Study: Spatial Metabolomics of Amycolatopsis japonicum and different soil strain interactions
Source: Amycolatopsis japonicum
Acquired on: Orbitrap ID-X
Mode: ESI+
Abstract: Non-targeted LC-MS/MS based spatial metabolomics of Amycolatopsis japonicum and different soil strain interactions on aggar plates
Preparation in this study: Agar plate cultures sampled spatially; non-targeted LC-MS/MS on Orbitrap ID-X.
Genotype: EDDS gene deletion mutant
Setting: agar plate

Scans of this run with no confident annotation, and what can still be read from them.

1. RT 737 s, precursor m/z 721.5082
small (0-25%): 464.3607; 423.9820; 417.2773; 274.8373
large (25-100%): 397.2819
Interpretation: Tentative composition C36H74NaO12+. Another ion of the same compound would help confirm this.

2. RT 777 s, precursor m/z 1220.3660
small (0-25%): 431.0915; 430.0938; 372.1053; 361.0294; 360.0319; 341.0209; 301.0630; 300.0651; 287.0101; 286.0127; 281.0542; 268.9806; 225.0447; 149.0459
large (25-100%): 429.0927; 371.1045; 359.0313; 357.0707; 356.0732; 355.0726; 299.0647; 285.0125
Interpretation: By mass alone: 149.0459 C6H5N4O+. No confident formula. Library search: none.

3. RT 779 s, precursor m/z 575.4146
small (0-25%): 177.1121 [C8H17O4+]; 151.0964 [C6H15O4+]; 107.0700; 87.0437
large (25-100%): 195.1225 [C8H19O5+]; 133.0858 [C6H13O3+]; 89.0595 [C4H9O2+]
Interpretation: Likely formula C29H60O9 ([M+Na]+, ion C29H60NaO9+). Another ion of the same compound would help confirm this.

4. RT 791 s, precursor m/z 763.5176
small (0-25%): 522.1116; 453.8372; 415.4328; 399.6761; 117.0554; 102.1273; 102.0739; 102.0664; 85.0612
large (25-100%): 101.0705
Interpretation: By mass alone: 102.1273 C6H16N+, 102.0664 C3H8N3O+, 101.0705 C4H9N2O+. No confident formula. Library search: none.

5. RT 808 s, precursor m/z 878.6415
small (0-25%): 878.6484 [C43H92NO16+ precursor]; 830.5573; 725.7388; 353.2173 [C16H33O8+]; 300.1890; 262.8957; 221.1388 [C10H21O5+]; 177.1120 [C8H17O4+]; 175.0955 [C8H15O4+]
large (25-100%): 679.4104 [C30H63O16+ (C13H29N lost)]; 133.0858 [C6H13O3+]
Interpretation: Tentative composition C43H92NO16+.
Chance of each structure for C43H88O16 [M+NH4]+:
- CCCCCCCCCCCCCOCCOCCOCCOCCOCCOCCOCCOCCOCCOCCOCCOCCOCCOCCOCCO 0.32
- none of these 0.68

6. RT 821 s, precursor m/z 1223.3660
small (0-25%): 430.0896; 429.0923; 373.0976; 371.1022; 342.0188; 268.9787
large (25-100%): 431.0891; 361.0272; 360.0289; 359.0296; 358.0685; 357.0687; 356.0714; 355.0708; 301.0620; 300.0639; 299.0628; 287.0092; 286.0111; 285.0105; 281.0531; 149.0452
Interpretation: By mass alone: 149.0452 C6H5N4O+. No confident formula. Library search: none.
